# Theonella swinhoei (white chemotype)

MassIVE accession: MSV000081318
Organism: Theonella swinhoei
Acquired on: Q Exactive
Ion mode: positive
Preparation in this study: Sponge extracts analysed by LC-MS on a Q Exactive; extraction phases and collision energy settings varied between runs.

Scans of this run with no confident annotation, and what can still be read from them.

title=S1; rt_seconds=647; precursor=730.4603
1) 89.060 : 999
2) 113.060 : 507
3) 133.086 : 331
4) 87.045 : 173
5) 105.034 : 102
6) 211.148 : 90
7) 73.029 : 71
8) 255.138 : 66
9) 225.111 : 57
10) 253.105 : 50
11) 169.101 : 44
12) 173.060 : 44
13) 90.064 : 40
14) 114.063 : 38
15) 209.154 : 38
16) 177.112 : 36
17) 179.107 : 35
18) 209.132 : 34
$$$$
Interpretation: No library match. Formula: undetermined. By mass alone: 113.060 C6H9O2+, 89.060 C4H9O2+, 87.045 C4H7O2+, 73.029 C3H5O2+.

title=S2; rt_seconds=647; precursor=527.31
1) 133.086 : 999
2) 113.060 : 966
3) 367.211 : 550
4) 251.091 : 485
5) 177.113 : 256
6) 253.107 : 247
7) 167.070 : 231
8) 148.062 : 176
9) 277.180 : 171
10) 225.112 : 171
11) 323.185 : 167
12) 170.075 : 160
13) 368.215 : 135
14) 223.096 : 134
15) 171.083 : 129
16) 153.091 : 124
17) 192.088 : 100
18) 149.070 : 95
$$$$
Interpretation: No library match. Formula: undetermined. By mass alone: 148.062 C6H6N5+, 113.060 C6H9O2+.

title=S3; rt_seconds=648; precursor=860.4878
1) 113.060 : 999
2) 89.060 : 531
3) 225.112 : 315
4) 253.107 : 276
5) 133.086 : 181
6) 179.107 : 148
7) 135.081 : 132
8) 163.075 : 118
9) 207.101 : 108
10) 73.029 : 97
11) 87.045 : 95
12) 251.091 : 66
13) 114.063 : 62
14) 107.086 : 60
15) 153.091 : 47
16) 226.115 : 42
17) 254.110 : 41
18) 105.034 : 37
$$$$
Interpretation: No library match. Formula: undetermined. By mass alone: 113.060 C6H9O2+, 107.086 C8H11+, 89.060 C4H9O2+, 87.045 C4H7O2+, 73.029 C3H5O2+.
